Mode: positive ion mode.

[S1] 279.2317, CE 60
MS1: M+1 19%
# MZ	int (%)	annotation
55.0187	14	C3H3O+
55.0551	29	C4H7+
57.0708	11	C4H9+
65.0394	15	C5H5+
67.0550	100	C5H7+
69.0706	17	C5H9+
79.0549	39	C6H7+
81.0705	77	C6H9+
91.0547	16	C7H7+
93.0704	21	C7H9+
95.0860	46	C7H11+
109.1015	15	C8H13+
121.0280	10
149.0233	51
Interpretation: A weak lead: FA 18:2;O, C18H32O3, [M+H-H2O]+. tR 652 s.

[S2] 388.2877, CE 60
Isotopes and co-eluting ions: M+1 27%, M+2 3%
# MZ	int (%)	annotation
55.0552	7	C4H7+
56.0504	100	C3H6N+
57.0707	27	C4H9+
61.0115	90	C2H5S+
67.0549	10	C5H7+
71.0862	8	C5H11+
81.0706	10	C6H9+
87.0268	12	C4H7S+
95.0861	9	C7H11+
102.0555	9	C4H8NO2+
104.0533	61	C4H10NS+
133.0320	50	C5H9O2S+
150.0583	64	C5H12NO2S+
340.2844	8
Interpretation: Tentatively Met-C16:0, CCCCCCCCCCCCCCCC(=O)NC(CCSC)C(=O)O or a related isomer (C21H41NO3S, [M+H]+). Class: Carboxylic acids and derivatives. tR 654 s.
Ranked candidates for C21H41NO3S [M+H]+: Met-C16:0, CCCCCCCCCCCCCCCC(=O)NC(CCSC)C(=O)O: 62%; not listed: 38%

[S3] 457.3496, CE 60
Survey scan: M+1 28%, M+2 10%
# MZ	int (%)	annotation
55.0552	3	C4H7+
67.0551	8	C5H7+
81.0705	10	C6H9+
91.0549	5	C7H7+
93.0702	3	C7H9+
95.0860	4	C7H11+
105.0704	8	C8H9+
109.1018	4	C8H13+
115.0369	45	C3H8NaO3+
119.0856	5	C9H11+
121.1016	3	C9H13+
165.0913	10	C10H13O2+
423.2090	2
457.3502	100	C24H50NaO6+ precursor
Interpretation: Ion formula probably C24H50NaO6+. Another ion of the same compound would help confirm this. tR 659 s.

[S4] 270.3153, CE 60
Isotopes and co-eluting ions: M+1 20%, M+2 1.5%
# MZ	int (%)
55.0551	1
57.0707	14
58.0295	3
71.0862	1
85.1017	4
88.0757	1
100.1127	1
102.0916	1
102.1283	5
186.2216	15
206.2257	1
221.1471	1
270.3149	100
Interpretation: Fragments with one fitting formula: 102.1283 C6H16N+, 85.1017 C6H13+. No formula scored well. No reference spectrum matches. tR 671 s.

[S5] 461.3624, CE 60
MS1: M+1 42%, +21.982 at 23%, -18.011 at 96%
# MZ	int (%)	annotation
55.0551	27	C4H7+
67.0550	29	C5H7+
69.0706	20	C5H9+
79.0550	20	C6H7+
81.0706	47	C6H9+
91.0547	22	C7H7+
93.0705	15	C7H9+
95.0859	30	C7H11+
105.0701	16	C8H9+
107.0862	14	C8H11+
109.1014	17	C8H13+
137.0956	14
149.0958	16	C10H13O+
165.0910	100	C10H13O2+
Interpretation: C29H49O4+; most likely C29H48O4 as [M+H]+. No structure assigned. Class: Prenol lipids. tR 674 s.
Ranked candidates for C29H48O4 [M+H]+: 13'-carboxy-alpha-tocopherol, Cc1c(C)c2c(c(C)c1O)CCC(C)(CCCC(C)CCCC(C)CCCC(C)C(=O)O)O2: 29%; not listed: 71%

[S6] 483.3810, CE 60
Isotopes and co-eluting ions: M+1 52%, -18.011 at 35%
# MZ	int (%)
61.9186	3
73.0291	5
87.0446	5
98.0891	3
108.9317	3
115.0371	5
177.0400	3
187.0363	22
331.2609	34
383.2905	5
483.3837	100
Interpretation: Fragments with one fitting formula: 87.0446 C4H7O2+, 73.0291 C3H5O2+. No formula scored well. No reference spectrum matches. tR 676 s.

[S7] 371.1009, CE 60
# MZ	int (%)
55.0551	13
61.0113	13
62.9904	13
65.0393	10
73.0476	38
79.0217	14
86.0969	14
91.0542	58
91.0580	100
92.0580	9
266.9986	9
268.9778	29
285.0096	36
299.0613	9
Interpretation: Fragments with one fitting formula: 91.0542 C7H7+, 86.0969 C5H12N+, 65.0393 C5H5+. No formula scored well. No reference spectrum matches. The spectrum may be mixed. tR 697 s.

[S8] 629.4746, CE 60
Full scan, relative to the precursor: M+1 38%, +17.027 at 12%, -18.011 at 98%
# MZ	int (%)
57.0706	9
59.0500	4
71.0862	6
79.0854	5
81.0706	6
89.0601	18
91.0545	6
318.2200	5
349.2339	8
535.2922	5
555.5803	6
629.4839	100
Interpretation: Fragments with one fitting formula: 91.0545 C7H7+, 89.0601 C4H9O2+, 81.0706 C6H9+, 71.0862 C5H11+, 57.0706 C4H9+. No formula scored well. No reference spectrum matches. tR 702 s.

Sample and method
Species: Rattus norvegicus
Instrument: Thermo Q Exactive Orbitrap
Preparation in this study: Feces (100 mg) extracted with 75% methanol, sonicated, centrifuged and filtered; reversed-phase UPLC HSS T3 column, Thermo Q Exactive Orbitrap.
Treatment: Rhododendron molle extract
Health: CCl4-induced liver fibrosis
Material: feces
Time: 2 weeks
Dose: 0.315 g/kg body weight
Study: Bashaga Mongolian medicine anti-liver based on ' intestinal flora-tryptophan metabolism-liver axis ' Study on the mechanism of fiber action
